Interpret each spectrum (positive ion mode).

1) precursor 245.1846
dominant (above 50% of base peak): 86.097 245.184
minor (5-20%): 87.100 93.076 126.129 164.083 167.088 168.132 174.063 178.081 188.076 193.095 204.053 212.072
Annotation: C12H25N2O3+; most likely C12H24N2O3 as [M+H]+. No structure assigned. This scan alone may not settle the call. Estimated probability 0.86. Observed at 176 s.
Peaks:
  245.184: C12H25N2O3+ precursor
  86.097: C5H12N+ loss of C7H13NO3
Ranked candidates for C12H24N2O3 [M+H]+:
  Leucylleucine, CC(C)CC(N)C(=O)NC(CC(C)C)C(=O)O, p=0.09
  H-Leu-Ile-OH, CCC(C)C(NC(=O)C(N)CC(C)C)C(=O)O, p=0.06
  something else, p=0.85

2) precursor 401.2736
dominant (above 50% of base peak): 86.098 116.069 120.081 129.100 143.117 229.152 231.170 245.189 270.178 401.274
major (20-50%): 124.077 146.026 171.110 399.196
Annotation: C19H37N4O5+; most likely C19H36N4O5 as [M+H]+. No structure assigned. This scan alone may not settle the call. Estimated probability 0.90. Observed at 179 s.
Peaks:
  401.274: C19H37N4O5+ precursor
  270.178: C13H24N3O3+ loss of C6H13NO2
  245.189: C17H25O+ loss of C2H12N4O4
  231.170: C11H23N2O3+ loss of C8H14N2O2
  229.152: C11H21N2O3+ loss of C8H16N2O2
  143.117: C7H15N2O+
  120.081: C8H10N+
  86.098: C5H12N+

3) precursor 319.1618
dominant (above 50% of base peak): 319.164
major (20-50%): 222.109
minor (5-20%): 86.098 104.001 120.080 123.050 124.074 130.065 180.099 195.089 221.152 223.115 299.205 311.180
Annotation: Tentative composition C17H23N2O4+. This scan alone may not settle the call. Observed at 177 s.

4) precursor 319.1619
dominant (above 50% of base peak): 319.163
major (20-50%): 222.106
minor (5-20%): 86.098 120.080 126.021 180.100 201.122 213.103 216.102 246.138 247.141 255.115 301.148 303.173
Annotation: Tentative composition C17H23N2O4+. This scan alone may not settle the call. Observed at 178 s.

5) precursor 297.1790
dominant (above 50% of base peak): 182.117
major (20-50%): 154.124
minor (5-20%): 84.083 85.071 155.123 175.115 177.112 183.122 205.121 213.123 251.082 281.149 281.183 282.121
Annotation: Tentative composition C15H25N2O4+. Estimated probability 0.55. Observed at 178 s.
Peaks:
  281.149: C14H21N2O4+ loss of CH4
  213.123: C10H17N2O3+ loss of C5H8O
  205.121: C13H17O2+ loss of C2H8N2O2
  182.117: C10H16NO2+ loss of C5H9NO2

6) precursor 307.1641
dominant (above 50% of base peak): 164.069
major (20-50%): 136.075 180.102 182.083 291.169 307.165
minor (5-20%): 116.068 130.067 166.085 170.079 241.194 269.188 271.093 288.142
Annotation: Tentative composition C16H23N2O4+. This scan alone may not settle the call. Estimated probability 0.81. Observed at 180 s.
Peaks:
  307.165: C16H23N2O4+ precursor
  180.102: C10H14NO2+ loss of C6H9NO2
  166.085: C9H12NO2+ loss of C7H11NO2
  164.069: C9H10NO2+ loss of C7H13NO2
  136.075: C8H10NO+ loss of C8H13NO3

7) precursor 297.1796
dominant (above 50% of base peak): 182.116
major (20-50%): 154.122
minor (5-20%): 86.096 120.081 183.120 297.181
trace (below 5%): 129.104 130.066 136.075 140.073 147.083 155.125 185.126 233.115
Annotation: C15H25N2O4+; most likely C15H24N2O4 as [M+H]+. No structure assigned. Estimated probability 0.71. Observed at 177 s.
Peaks:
  297.181: C15H25N2O4+ precursor
  233.115: C14H17O3+ loss of CH8N2O
  182.116: C10H16NO2+ loss of C5H9NO2
  154.122: C9H16NO+ loss of C6H9NO3
  130.066: C9H8N+ loss of C6H17NO4
  120.081: C8H10N+ loss of C7H15NO4
  86.096: C5H12N+

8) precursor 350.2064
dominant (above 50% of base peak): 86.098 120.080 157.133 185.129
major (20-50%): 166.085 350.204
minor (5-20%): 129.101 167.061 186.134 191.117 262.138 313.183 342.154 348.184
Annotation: C18H28N3O4+; most likely C18H27N3O4 as [M+H]+. No structure assigned. Estimated probability 0.84. Observed at 177 s.
Peaks:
  350.204: C18H28N3O4+ precursor
  191.117: C11H15N2O+ loss of C7H13NO3
  185.129: C9H17N2O2+ loss of C9H11NO2
  167.061: C11H7N2+ loss of C7H21NO4
  166.085: C9H12NO2+ loss of C9H16N2O2
  157.133: C8H17N2O+ loss of C10H11NO3
  129.101: C6H13N2O+
  120.080: C8H10N+
Ranked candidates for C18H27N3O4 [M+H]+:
  Ala-Leu-Phe, CC(C)CC(NC(=O)C(C)N)C(=O)NC(Cc1ccccc1)C(=O)O, p=0.14
  Leu-Ala-Phe, CC(C)CC(N)C(=O)NC(C)C(=O)NC(Cc1ccccc1)C(=O)O, p=0.13
  Ala-Ile-Phe, CCC(C)C(NC(=O)C(C)N)C(=O)NC(Cc1ccccc1)C(=O)O, p=0.09
  Ile-Ala-Phe, CCC(C)C(N)C(=O)NC(C)C(=O)NC(Cc1ccccc1)C(=O)O, p=0.06
  CNCC(=O)NC(CC(C)C)C(=O)NC(Cc1ccccc1)C(=O)O (in silico), p=0.03
  something else, p=0.55

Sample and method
Organism or sample type: Mus musculus
MS platform: maXis
Preparation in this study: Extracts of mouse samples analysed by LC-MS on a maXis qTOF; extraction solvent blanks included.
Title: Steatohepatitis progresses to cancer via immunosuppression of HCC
